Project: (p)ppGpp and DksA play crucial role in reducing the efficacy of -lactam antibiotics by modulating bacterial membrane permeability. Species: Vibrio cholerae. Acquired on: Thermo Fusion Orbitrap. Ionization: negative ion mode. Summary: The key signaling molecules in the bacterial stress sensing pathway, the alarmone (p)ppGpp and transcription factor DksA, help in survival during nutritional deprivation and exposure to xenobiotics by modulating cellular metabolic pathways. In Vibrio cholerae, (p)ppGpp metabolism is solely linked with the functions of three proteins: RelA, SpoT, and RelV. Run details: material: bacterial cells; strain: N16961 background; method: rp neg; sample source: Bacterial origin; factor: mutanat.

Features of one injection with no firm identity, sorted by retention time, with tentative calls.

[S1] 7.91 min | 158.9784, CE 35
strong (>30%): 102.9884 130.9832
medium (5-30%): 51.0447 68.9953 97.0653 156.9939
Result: Mass differences fit CO to 130.9832.

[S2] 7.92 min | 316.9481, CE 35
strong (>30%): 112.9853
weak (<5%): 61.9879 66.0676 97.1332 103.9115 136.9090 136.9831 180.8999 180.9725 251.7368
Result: Likely inorganic or metal-containing ion. (p = 0.80)

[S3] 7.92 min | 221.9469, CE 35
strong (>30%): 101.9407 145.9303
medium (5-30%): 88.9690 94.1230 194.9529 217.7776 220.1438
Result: Probably not a sample metabolite as such: iron adduct ion, FeC4H6O7-. (p = 0.60)

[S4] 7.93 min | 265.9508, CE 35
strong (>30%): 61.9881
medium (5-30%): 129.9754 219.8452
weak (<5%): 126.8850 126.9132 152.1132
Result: Probably not a sample metabolite as such: salt cluster ion, C3H3NO9Na3-. (p = 0.97)

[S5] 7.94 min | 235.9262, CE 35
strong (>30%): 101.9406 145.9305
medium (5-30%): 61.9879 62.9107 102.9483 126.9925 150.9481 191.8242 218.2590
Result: Likely inorganic or metal-containing ion. (p = 0.80)

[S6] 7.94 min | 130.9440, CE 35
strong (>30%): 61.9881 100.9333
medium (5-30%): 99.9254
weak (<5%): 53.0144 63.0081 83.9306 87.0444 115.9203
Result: Likely inorganic or metal-containing ion. (p = 0.80)

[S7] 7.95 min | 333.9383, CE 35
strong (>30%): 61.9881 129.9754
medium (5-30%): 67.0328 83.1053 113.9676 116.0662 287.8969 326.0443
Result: Probably not a sample metabolite as such: salt cluster ion, C4NO7F6Na2-. A better scan would help confirm this. (p = 0.95)

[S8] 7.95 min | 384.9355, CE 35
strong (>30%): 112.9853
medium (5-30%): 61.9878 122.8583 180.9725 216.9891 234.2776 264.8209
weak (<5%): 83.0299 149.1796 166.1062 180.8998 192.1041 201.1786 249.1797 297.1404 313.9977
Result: Likely inorganic or metal-containing ion. (p = 0.80)

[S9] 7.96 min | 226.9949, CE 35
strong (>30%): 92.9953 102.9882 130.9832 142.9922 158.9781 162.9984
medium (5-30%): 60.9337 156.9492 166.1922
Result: The ion is C5H2F7O2-. The spectrum may be mixed.

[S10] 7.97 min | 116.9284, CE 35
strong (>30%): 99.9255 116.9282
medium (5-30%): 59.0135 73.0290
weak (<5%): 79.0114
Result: Likely inorganic or metal-containing ion. A better scan would help confirm this. (p = 0.78)

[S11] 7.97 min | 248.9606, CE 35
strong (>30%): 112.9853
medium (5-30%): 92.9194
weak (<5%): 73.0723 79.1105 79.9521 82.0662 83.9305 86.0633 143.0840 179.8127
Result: Likely inorganic or metal-containing ion. (p = 0.65)

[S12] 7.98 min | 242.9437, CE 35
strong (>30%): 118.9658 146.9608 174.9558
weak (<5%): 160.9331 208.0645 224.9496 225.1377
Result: Likely inorganic or metal-containing ion. A better scan would help confirm this. (p = 0.78)

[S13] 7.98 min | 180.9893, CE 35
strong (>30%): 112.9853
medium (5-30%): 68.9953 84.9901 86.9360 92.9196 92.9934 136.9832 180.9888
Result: Likely inorganic or metal-containing ion. (p = 0.80) The spectrum may be mixed.

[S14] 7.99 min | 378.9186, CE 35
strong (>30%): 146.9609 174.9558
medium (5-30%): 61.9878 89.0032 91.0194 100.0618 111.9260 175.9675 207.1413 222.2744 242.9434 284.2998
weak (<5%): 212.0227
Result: Likely inorganic or metal-containing ion. (p = 0.80)

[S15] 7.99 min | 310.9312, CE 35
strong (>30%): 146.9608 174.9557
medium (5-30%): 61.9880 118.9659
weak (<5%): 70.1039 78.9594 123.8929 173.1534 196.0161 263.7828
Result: Likely inorganic or metal-containing ion. (p = 0.80)

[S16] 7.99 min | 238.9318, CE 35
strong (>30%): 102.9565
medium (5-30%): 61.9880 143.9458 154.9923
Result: Likely inorganic or metal-containing ion. (p = 0.65)

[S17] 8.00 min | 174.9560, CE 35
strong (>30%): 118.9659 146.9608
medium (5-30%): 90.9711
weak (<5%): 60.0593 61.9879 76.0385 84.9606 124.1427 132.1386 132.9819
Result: Probably not a sample metabolite as such: calcium adduct ion, CaC3H3O6-. (p = 0.89)

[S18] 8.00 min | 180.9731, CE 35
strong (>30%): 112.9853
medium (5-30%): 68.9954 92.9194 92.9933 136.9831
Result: Likely inorganic or metal-containing ion. (p = 0.80)

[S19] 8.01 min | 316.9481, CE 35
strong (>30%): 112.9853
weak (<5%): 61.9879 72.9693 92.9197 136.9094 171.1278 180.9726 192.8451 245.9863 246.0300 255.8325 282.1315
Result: Likely inorganic or metal-containing ion. (p = 0.80)

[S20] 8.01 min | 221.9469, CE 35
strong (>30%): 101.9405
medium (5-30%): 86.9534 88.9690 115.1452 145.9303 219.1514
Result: Likely inorganic or metal-containing ion. (p = 0.80)

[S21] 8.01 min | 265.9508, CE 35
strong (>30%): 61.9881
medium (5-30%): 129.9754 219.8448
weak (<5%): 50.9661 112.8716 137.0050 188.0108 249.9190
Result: Probably not a sample metabolite as such: salt cluster ion, C3H3NO9Na3-. (p = 0.97)

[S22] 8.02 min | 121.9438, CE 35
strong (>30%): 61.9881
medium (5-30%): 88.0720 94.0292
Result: Likely inorganic or metal-containing ion. A better scan would help confirm this. (p = 0.77) The spectrum may be mixed.
